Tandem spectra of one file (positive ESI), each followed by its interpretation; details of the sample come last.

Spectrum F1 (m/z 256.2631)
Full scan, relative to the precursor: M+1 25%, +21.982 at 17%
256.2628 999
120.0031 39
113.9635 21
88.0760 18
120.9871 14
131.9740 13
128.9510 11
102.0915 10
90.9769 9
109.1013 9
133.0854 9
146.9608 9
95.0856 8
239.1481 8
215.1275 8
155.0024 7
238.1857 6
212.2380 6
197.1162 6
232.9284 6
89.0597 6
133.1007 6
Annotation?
Ion formula probably C16H34NO+. Another ion of the same compound would help confirm this. Retention 21.4 min. Collision energy 25.

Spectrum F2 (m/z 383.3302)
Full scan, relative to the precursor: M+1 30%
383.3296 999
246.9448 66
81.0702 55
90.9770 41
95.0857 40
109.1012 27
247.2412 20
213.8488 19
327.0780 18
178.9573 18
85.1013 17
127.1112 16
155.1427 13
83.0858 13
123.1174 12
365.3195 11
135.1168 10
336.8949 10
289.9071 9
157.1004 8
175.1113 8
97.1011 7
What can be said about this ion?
Ion C27H43O+, likely [M+H]+ of C27H42O; structure open. Estimated probability 0.75. Retention 21.4 min. Collision energy 25.
Structure candidates for C27H42O [M+H]+, most likely first: 3,5-cholestadien-7-one, CC(C)CCCC(C)C1CCC2C3C(=O)C=C4C=CCCC4(C)C3CCC12C 24% | CC(C)CCCC(C)C1CCC2C3C(C=O)=C4C=CCCC4(C)C3CCC12C 9% | CC(C)CCCC(C)C1CCC2C3C=CC4=CC(O)C=CC4(C)C3CCC12C 8% | CC(C)CCCC(C)C1CCC2C3CC(=O)C4=CC=CCC4(C)C3CCC12C 4% | CC(C)CCCC(C)C1CCC2C3CC=C4C(=O)C=CCC4(C)C3CCC12C 3% | not listed 52%
Annotated peaks: 81.0702: C6H9+ | 83.0858: C6H11+ | 85.1013: C6H13+ | 95.0857: C7H11+ | 97.1011: C7H13+ | 109.1012: C8H13+ | 123.1174: C9H15+ | 127.1112: C8H15O+ | 135.1168: C10H15+ | 155.1427: C10H19O+ | 157.1004: C12H13+ | 175.1113: C12H15O+ | 247.2412: C18H31+ | 365.3195: C27H41+ (H2O lost) | 383.3296: precursor

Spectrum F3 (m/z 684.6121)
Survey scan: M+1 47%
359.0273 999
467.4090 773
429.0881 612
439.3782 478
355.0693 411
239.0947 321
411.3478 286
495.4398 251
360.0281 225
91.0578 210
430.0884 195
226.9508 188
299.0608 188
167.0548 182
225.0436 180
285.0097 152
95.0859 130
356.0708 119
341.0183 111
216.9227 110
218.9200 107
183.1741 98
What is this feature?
Reads as siloxane background ion. Estimated probability 0.95. Retention 21.4 min. Collision energy 25.

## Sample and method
Sample origin: Homo sapiens
Instrument: ABI Sciex 6600 TripleTOF
Strain: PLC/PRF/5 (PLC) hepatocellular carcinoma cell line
Genotype: circLARP2 knockout
Material: Cultured cells
Sample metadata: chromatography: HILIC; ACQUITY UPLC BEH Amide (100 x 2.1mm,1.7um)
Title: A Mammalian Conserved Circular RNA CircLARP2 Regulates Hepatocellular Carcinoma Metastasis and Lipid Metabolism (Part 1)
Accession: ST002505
